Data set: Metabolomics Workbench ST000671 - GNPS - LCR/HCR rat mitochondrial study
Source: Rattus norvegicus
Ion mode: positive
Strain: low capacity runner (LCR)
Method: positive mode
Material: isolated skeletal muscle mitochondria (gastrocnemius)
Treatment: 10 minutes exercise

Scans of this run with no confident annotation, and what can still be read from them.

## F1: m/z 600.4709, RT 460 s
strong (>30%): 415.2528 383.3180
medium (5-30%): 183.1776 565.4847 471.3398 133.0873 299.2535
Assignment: Ion formula probably C30H66NO10+. A better scan would help confirm this.

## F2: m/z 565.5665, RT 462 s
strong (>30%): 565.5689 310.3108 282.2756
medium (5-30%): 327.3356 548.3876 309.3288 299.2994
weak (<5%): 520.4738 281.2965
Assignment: Ion formula probably C36H73N2O2+. This spectrum alone may not be enough to confirm it.

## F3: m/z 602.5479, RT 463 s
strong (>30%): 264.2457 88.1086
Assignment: Tentatively the lipid Cer 37:1;O2 (C37H73NO3, [M+Na]+). Another ion of the same compound would help confirm this.

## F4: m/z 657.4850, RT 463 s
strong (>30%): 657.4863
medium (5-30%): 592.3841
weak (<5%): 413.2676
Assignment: Ion formula probably C39H70KO5+. Another ion of the same compound would help confirm this.

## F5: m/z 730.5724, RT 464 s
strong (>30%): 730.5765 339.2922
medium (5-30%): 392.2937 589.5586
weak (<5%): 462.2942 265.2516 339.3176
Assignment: Peaks explained: 589.5586 C39H73O3+, 265.2516 C18H33O+. Tentatively the lipid PE O-36:2 (C41H80NO7P, [M+H]+).

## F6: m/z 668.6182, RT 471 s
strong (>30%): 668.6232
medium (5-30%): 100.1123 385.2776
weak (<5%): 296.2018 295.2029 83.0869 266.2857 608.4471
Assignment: Ion formula probably C41H82NO5+.
Structure candidates for C41H81NO5 [M+H]+, most likely first: CCCCCCCCCCCCCCCC(=O)OCC(COCCN(CC)CC)OC(=O)CCCCCCCCCCCCCCC (in silico): 0.14; other: 0.86

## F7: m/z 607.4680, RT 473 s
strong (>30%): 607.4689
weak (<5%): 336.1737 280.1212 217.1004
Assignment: Ion formula probably C35H68KO5+. Another ion of the same compound would help confirm this.

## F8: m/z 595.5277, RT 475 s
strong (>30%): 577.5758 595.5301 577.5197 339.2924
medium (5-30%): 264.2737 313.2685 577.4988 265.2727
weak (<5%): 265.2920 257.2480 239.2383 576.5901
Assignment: Losses from the precursor: H2O to 577.5197. Main product ions: 577.5197 C37H69O4+, 257.2480 C16H33O2+, 239.2383 C16H31O+. Composition C37H71O5+; not identified further.

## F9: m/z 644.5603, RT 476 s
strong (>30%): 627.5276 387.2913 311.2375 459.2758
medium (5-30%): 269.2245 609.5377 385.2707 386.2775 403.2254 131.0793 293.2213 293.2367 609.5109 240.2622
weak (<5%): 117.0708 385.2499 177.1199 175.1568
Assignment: Ion formula probably C41H74NO4+. Another ion of the same compound would help confirm this.

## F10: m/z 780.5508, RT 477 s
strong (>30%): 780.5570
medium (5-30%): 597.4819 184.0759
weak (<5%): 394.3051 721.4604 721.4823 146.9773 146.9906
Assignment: Ion formula probably C42H80NNaO8P+. This spectrum alone may not be enough to confirm it.

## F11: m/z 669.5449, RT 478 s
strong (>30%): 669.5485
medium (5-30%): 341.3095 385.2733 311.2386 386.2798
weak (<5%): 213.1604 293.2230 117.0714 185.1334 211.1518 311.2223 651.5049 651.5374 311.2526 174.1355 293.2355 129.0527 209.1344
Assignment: Composition C43H73O5+; not identified further. Class: Glycerolipids.

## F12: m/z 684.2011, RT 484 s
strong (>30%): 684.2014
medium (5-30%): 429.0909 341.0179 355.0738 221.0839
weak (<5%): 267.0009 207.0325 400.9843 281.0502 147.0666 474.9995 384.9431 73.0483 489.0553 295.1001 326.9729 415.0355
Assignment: Likely siloxane background ion.

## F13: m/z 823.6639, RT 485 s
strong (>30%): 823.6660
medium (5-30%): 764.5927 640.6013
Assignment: Losses from the precursor: C3H9N to 764.5927. Ion C46H93N2NaO6P+, likely [M+Na]+ of C46H93N2O6P; structure open.

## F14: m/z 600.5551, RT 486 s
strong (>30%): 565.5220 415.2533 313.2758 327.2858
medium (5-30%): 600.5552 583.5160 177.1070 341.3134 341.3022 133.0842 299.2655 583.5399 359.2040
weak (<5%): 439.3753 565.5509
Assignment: Composition C36H74NO5+; not identified further. A better scan would help confirm this.

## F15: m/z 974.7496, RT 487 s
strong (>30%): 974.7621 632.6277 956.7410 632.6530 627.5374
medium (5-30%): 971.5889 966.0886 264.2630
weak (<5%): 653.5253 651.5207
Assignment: Losses from the precursor: H2O to 956.7410. Composition C54H104NO13+; not identified further.

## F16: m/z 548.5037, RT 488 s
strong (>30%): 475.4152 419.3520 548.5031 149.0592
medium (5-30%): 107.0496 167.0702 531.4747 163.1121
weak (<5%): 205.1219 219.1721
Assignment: Fragments: 475.4152 C31H55O3+, 419.3520 C27H47O3+. [M+NH4]+ of C35H62O3; probably Irganox 1076, CCCCCCCCCCCCCCCCCCOC(=O)CCc1cc(C(C)(C)C)c(O)c(C(C)(C)C)c1 or a near isomer.
Structure candidates for C35H62O3 [M+NH4]+, most likely first: Irganox 1076, CCCCCCCCCCCCCCCCCCOC(=O)CCc1cc(C(C)(C)C)c(O)c(C(C)(C)C)c1: 0.45; octadecyl 3-(2,3-ditert-butyl-4-hydroxyphenyl)propanoate, CCCCCCCCCCCCCCCCCCOC(=O)CCc1ccc(O)c(C(C)(C)C)c1C(C)(C)C: 0.03; other: 0.52

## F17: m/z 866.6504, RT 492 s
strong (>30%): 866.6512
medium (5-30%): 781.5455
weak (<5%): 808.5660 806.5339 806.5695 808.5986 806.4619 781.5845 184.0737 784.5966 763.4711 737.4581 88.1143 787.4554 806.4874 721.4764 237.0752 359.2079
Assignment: Tentatively the lipid HexCer 42:1;O3 (C48H93NO9, [M+K]+). Another ion of the same compound would help confirm this.

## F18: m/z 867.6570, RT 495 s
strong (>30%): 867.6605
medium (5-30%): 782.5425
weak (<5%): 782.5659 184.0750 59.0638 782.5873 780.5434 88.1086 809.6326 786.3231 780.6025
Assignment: Ion formula probably C49H92N2O8P+.

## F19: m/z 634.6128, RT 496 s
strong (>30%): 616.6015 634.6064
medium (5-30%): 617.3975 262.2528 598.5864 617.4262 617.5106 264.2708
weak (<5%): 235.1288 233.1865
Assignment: Losses from the precursor: H2O to 616.6015. Ranked ion formulas (unconfirmed): C41H80NO3+, score 0.95. If right, neutral C41H79NO3, [M+H]+.

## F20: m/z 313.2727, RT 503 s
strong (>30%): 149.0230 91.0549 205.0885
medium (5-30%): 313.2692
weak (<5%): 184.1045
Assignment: Ion formula probably C19H37O3+. Possibly formed in the source.

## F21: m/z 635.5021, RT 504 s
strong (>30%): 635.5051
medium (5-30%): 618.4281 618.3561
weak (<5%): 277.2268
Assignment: Composition C37H72KO5+; not identified further. Another ion of the same compound would help confirm this.

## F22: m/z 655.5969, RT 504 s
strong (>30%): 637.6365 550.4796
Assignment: Composition C39H79N2O5+; not identified further. Another ion of the same compound would help confirm this.

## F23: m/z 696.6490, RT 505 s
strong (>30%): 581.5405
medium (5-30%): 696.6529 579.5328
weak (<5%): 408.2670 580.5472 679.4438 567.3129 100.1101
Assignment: Ion formula probably C43H86NO5+.

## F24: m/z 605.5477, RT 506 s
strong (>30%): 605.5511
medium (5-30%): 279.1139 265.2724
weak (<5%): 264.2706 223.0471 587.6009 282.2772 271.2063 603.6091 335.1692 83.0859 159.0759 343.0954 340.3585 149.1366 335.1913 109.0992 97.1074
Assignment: By mass alone: 159.0759 C6H11N2O3+, 83.0859 C6H11+.

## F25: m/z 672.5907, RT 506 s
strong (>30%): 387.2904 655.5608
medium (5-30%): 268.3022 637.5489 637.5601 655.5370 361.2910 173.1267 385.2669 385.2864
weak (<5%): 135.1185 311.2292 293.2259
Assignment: Fragments: 387.2904 C25H39O3+, 361.2910 C27H37+. Ion formula probably C43H78NO4+.
